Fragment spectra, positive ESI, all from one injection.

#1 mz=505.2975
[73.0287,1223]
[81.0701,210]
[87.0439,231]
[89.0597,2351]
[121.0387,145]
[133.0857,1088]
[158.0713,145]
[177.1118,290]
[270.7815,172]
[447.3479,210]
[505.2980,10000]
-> Tentative composition C23H46NaO10+. This ion alone may not settle the call. (p = 0.64). RT 4.2 min.

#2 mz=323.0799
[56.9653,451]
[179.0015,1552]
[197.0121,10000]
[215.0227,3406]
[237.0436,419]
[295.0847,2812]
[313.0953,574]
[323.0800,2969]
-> Likely metal adduct ion. (p = 0.71). RT 4.2 min.

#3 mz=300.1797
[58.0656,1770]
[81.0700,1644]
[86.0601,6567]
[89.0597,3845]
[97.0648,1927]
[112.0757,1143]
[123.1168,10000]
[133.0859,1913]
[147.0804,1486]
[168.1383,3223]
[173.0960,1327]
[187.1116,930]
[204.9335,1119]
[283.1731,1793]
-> Tentative composition C15H26NO5+. A better scan would help confirm this. (p = 0.81). RT 4.2 min.

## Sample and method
Instrument: Q Exactive
Study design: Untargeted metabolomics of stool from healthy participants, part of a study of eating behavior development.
Method: C18 RP-UHPLC, Q Exactive, positive mode
Run type: blank
Study: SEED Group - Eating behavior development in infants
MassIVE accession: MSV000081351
